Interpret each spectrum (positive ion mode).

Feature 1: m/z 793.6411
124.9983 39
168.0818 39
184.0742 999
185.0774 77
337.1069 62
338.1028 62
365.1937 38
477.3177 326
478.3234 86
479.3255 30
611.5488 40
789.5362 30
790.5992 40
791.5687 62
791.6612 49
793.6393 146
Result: Best ion formula, uncertain: C43H90N2O8P+. Confidence 0.65. It comes off at 10.3 min.
Peaks:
- m/z 184.0742 C5H15NO4P+
- m/z 793.6393 C43H90N2O8P+ precursor

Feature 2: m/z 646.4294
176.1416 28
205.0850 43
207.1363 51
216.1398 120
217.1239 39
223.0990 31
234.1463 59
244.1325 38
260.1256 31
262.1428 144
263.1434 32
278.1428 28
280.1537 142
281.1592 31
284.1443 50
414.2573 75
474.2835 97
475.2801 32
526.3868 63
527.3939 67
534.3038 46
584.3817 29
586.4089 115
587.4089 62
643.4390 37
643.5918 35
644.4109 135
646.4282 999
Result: C35H61NNaO8+; most likely C35H61NO8 as [M+Na]+. No structure assigned. A better scan would help confirm this. Confidence 0.70. It comes off at 10.3 min.
Peaks:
- m/z 176.1416 C10H19NNa+
- m/z 207.1363 C11H20NaO2+
- m/z 216.1398 C14H18NO+
- m/z 217.1239 C14H17O2+
- m/z 234.1463 C12H21NNaO2+
- m/z 260.1256 C13H19NNaO3+
- m/z 284.1443 C21H18N+
- m/z 474.2835 C25H41NNaO6+ (loss of C10H20O2)
- m/z 534.3038 C27H45NNaO8+ (loss of C8H16)
- m/z 586.4089 C33H57NNaO6+ (loss of C2H4O2)
- m/z 646.4282 C35H61NNaO8+ precursor

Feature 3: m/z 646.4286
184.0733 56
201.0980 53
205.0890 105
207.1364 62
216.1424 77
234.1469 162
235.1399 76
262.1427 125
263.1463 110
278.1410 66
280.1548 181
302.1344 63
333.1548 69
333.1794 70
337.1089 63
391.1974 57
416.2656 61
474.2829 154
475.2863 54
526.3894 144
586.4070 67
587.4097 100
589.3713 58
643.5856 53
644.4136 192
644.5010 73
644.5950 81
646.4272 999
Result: C35H61NNaO8+; most likely C35H61NO8 as [M+Na]+. No structure assigned. A better scan would help confirm this. Confidence 0.71. It comes off at 10.3 min.
Peaks:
- m/z 184.0733 C10H11NNaO+
- m/z 207.1364 C11H20NaO2+
- m/z 234.1469 C12H21NNaO2+
- m/z 278.1410 C15H20NO4+
- m/z 474.2829 C25H41NNaO6+ (loss of C10H20O2)
- m/z 586.4070 C33H57NNaO6+ (loss of C2H4O2)
- m/z 589.3713 C32H54NaO8+ (loss of C3H7N)
- m/z 646.4272 C35H61NNaO8+ precursor

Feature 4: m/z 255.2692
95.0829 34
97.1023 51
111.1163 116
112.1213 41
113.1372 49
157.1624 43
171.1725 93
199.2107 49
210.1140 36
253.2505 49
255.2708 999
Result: Best ion formula, uncertain: C17H35O+. It comes off at 10.4 min.

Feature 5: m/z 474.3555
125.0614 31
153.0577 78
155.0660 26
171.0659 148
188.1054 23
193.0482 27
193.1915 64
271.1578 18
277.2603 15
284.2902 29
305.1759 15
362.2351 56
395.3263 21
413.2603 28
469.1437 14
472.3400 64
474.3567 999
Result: Best ion formula, uncertain: C29H48NO4+. A better scan would help confirm this. Confidence 0.75. It comes off at 10.4 min.
Peaks:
- m/z 171.0659 C8H11O4+
- m/z 305.1759 C18H25O4+ (loss of C11H23N)
- m/z 362.2351 C21H32NO4+ (loss of C8H16)
- m/z 474.3567 C29H48NO4+ precursor

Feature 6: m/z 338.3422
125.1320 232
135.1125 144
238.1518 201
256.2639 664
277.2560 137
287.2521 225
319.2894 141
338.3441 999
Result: Best ion formula, uncertain: C22H44NO+. Confidence 0.76. It comes off at 10.4 min.
Peaks:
- m/z 125.1320 C9H17+
- m/z 256.2639 C16H34NO+ (loss of C6H10)
- m/z 338.3441 C22H44NO+ precursor
Candidates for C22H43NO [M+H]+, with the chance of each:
- N-cyclohexylhexadecanamide, CCCCCCCCCCCCCCCC(=O)NC1CCCCC1 0.14
- something else 0.86

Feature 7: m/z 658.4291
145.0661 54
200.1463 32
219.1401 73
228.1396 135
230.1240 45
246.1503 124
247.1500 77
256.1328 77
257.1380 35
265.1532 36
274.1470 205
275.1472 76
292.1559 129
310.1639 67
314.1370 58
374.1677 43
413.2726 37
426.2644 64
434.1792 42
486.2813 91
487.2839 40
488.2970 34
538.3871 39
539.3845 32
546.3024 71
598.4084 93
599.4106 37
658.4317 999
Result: Losses from the precursor: C2H4O2 to 598.4084. Tentative formulas, best first: C31H65NO11P+ (score 0.10, explains 96%). It comes off at 10.5 min.

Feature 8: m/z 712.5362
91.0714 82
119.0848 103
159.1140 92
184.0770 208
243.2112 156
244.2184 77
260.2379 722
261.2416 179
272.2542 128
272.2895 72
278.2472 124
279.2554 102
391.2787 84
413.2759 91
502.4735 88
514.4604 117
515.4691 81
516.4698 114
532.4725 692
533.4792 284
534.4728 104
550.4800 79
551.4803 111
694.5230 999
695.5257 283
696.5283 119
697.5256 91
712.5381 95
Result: A weak lead: HexCer 34:3;O3, C40H73NO9, [M+H]+. Confidence 0.88. It comes off at 10.5 min.
Peaks:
- m/z 119.0848 C9H11+
- m/z 184.0770 C12H10NO+
- m/z 243.2112 C18H27+
- m/z 260.2379 C18H30N+
- m/z 278.2472 C18H32NO+
- m/z 413.2759 C19H41O9+
- m/z 515.4691 C31H63O5+ (loss of C9H11NO4)
- m/z 532.4725 C34H62NO3+ (loss of C6H12O6)
- m/z 533.4792 C31H65O6+ (loss of C9H9NO3)
- m/z 534.4728 C30H64NO6+ (loss of C10H10O3)
- m/z 550.4800 C34H64NO4+ (loss of C6H10O5)
- m/z 551.4803 C38H63O2+ (loss of C2H11NO7)
- m/z 694.5230 C40H72NO8+ (loss of H2O)
- m/z 712.5381 C40H74NO9+ precursor

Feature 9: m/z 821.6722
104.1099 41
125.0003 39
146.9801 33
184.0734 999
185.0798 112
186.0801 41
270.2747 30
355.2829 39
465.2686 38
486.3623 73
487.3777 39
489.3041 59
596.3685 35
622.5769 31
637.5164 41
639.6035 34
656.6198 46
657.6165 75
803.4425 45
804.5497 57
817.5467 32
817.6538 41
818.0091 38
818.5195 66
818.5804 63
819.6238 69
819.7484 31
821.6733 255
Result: Best ion formula, uncertain: C45H94N2O8P+. Confidence 0.75. It comes off at 10.6 min.
Peaks:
- m/z 184.0734 C5H15NO4P+
- m/z 185.0798 C9H13O4+
- m/z 637.5164 C35H74O7P+ (loss of C10H20N2O)
- m/z 656.6198 C40H82NO5+ (loss of C5H12NO3P)
- m/z 821.6733 C45H94N2O8P+ precursor

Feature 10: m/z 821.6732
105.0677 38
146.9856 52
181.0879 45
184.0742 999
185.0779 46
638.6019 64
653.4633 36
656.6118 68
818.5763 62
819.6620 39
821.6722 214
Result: A weak lead: PC 37:0, C45H90NO8P, [M+NH4]+. Confidence 0.68. It comes off at 10.7 min.
Peaks:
- m/z 146.9856 C4H4O4P+
- m/z 184.0742 C5H15NO4P+
- m/z 656.6118 C40H83NO3P+ (loss of C5H11NO5)
- m/z 821.6722 C45H94N2O8P+ precursor

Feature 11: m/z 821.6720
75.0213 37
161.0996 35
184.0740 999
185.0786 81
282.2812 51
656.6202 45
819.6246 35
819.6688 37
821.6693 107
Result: A weak lead: PC 37:0, C45H90NO8P, [M+NH4]+. Confidence 0.68. It comes off at 10.7 min.
Peaks:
- m/z 184.0740 C5H15NO4P+
- m/z 282.2812 C18H36NO+
- m/z 656.6202 C40H82NO5+ (loss of C5H12NO3P)
- m/z 821.6693 C45H94N2O8P+ precursor

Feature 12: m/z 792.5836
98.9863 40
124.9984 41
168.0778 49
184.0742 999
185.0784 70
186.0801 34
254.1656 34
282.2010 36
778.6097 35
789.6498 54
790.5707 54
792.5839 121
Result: C46H83NO7P+; most likely C46H82NO7P as [M+H]+. No structure assigned. Confidence 0.86. It comes off at 10.7 min.
Peaks:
- m/z 168.0778 C5H15NO3P+
- m/z 184.0742 C5H15NO4P+
- m/z 792.5839 C46H83NO7P+ precursor

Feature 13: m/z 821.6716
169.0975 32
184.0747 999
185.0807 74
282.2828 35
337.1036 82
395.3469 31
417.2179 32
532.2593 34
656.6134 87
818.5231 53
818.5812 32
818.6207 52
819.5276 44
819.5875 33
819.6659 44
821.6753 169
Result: Best ion formula, uncertain: C45H94N2O8P+. Confidence 0.62. It comes off at 10.7 min.
Peaks:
- m/z 656.6134 C40H83NO3P+ (loss of C5H11NO5)
- m/z 821.6753 C45H94N2O8P+ precursor

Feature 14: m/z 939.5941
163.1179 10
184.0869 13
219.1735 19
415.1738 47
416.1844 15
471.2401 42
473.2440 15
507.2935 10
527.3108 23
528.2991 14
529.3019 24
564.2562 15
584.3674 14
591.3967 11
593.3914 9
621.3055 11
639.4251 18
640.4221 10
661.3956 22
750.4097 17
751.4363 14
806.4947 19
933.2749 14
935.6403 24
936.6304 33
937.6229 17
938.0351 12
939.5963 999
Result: Tentatively CC(C)(C)c1cc(CCC(=O)OCC(CO)(COC(=O)CCc2cc(C(C)(C)C)c(O)c(C(C)(C)C)c2)COC(=O)CCc2cc(C(C)(C)C)c(O)c(C(C)(C)C)c2)cc(C(C)(C)C)c1O or a related isomer (C56H84O10, [M+Na]+). A better scan would help confirm this. Confidence 0.51. It comes off at 10.8 min.
Peaks:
- m/z 473.2440 C32H34NaO2+
- m/z 527.3108 C33H44NaO4+
- m/z 751.4363 C42H64NaO10+ (loss of C14H20)
- m/z 939.5963 C56H84NaO10+ precursor
Candidates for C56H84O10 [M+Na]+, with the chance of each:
- CC(C)(C)c1cc(CCC(=O)OCC(CO)(COC(=O)CCc2cc(C(C)(C)C)c(O)c(C(C)(C)C)c2)COC(=O)CCc2cc(C(C)(C)C)c(O)c(C(C)(C)C)c2)cc(C(C)(C)C)c1O 0.31
- COCC(COC(=O)CCc1cc(C(C)C)c(O)c(C(C)(C)C)c1)(COC(=O)CCc1cc(C(C)(C)C)c(O)c(C(C)(C)C)c1)COC(=O)CCc1cc(C(C)(C)C)c(O)c(C(C)(C)C)c1 0.05
- something else 0.64

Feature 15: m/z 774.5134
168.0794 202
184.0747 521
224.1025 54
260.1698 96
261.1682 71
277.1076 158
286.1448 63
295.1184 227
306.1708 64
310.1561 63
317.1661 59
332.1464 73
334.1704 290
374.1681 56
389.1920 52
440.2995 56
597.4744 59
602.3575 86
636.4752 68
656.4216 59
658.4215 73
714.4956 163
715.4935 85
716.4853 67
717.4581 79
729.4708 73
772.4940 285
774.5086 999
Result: Best ion formula, uncertain: C44H73NO8P+. A better scan would help confirm this. Confidence 0.58. It comes off at 10.8 min.
Peaks:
- m/z 168.0794 C5H15NO3P+
- m/z 261.1682 C13H25O5+
- m/z 277.1076 C15H17O5+
- m/z 286.1448 C17H20NO3+
- m/z 306.1708 C17H24NO4+
- m/z 310.1561 C16H25NO3P+
- m/z 389.1920 C29H25O+
- m/z 602.3575 C34H53NO6P+ (loss of C10H20O2)
- m/z 636.4752 C37H67NO5P+ (loss of C7H6O3)
- m/z 658.4215 C38H61NO6P+ (loss of C6H12O2)
- m/z 774.5086 C44H73NO8P+ precursor

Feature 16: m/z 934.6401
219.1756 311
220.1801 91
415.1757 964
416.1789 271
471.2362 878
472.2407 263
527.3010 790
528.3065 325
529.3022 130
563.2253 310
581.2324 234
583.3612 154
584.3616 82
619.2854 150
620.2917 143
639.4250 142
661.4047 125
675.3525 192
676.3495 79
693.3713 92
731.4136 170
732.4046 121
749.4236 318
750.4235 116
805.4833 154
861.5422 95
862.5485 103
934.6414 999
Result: Tentatively CC(C)(C)c1cc(CCC(=O)OCC(CO)(COC(=O)CCc2cc(C(C)(C)C)c(O)c(C(C)(C)C)c2)COC(=O)CCc2cc(C(C)(C)C)c(O)c(C(C)(C)C)c2)cc(C(C)(C)C)c1O or a related isomer (C56H84O10, [M+NH4]+). Another ion of the same compound would help confirm this. Confidence 0.50. It comes off at 10.8 min.
Peaks:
- m/z 219.1756 C15H23O+
- m/z 415.1757 C23H27O7+
- m/z 527.3010 C31H43O7+
- m/z 529.3022 C27H45O10+
- m/z 583.3612 C35H51O7+
- m/z 584.3616 C34H50NO7+
- m/z 639.4250 C39H59O7+
- m/z 749.4236 C44H61O10+ (loss of C12H27N)
- m/z 750.4235 C43H60NO10+ (loss of C13H28)
- m/z 862.5485 C51H76NO10+ (loss of C5H12)
- m/z 934.6414 C56H88NO10+ precursor

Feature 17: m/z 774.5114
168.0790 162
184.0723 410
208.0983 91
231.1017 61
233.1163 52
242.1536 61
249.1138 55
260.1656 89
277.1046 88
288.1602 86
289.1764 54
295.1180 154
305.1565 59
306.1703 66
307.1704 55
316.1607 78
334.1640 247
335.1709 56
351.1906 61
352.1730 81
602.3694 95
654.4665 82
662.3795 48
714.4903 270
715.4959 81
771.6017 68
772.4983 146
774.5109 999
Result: Best ion formula, uncertain: C44H73NO8P+. A better scan would help confirm this. Confidence 0.70. It comes off at 10.8 min.
Peaks:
- m/z 168.0790 C5H15NO3P+
- m/z 184.0723 C5H15NO4P+
- m/z 208.0983 C11H14NO3+
- m/z 231.1017 C14H15O3+
- m/z 233.1163 C14H17O3+
- m/z 249.1138 C14H17O4+
- m/z 260.1656 C16H22NO2+
- m/z 277.1046 C8H22O8P+
- m/z 288.1602 C17H22NO3+
- m/z 305.1565 C21H21O2+
- m/z 306.1703 C17H24NO4+
- m/z 307.1704 C21H23O2+
- m/z 352.1730 C25H22NO+
- m/z 654.4665 C40H65NO4P+ (loss of C4H8O4)
- m/z 662.3795 C36H57NO8P+ (loss of C8H16)
- m/z 714.4903 C42H69NO6P+ (loss of C2H4O2)
- m/z 774.5109 C44H73NO8P+ precursor

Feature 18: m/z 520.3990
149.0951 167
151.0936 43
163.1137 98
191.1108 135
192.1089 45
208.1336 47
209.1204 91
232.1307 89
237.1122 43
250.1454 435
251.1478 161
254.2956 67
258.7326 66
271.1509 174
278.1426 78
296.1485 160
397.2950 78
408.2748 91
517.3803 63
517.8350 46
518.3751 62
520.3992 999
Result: Best ion formula, uncertain: C31H54NO5+. A better scan would help confirm this. Confidence 0.71. It comes off at 10.8 min.
Peaks:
- m/z 149.0951 C10H13O+
- m/z 208.1336 C12H18NO2+
- m/z 237.1122 C13H17O4+
- m/z 250.1454 C14H20NO3+
- m/z 271.1509 C21H19+
- m/z 296.1485 C15H22NO5+
- m/z 397.2950 C23H41O5+ (loss of C8H13N)
- m/z 408.2748 C23H38NO5+ (loss of C8H16)
- m/z 520.3992 C31H54NO5+ precursor

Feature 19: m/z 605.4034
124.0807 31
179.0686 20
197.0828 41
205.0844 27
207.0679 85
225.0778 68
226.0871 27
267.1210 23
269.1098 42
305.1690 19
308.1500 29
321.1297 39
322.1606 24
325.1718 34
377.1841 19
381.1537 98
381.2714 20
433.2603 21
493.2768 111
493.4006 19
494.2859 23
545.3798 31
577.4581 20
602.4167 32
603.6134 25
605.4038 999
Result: C33H58NaO8+; most likely C33H58O8 as [M+Na]+. No structure assigned. A better scan would help confirm this. Confidence 0.73. It comes off at 10.9 min.
Peaks:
- m/z 179.0686 C8H12NaO3+
- m/z 197.0828 C10H13O4+
- m/z 205.0844 C10H14NaO3+
- m/z 225.0778 C11H13O5+
- m/z 381.1537 C17H26NaO8+
- m/z 433.2603 C23H38NaO6+ (loss of C10H20O2)
- m/z 493.2768 C25H42NaO8+ (loss of C8H16)
- m/z 493.4006 C32H54NaO2+ (loss of CH4O6)
- m/z 545.3798 C31H54NaO6+ (loss of C2H4O2)
- m/z 605.4038 C33H58NaO8+ precursor

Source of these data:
Source: Tunicata
Mass spectrometer: Bruker Maxis qTOF
Study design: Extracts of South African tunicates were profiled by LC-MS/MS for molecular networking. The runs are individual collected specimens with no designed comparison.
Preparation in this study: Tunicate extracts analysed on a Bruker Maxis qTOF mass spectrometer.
Run details: material: tunicate extract; setting: South Africa marine collection; method: Bruker Maxis qTOF
Data set: South African Tunicate Collection
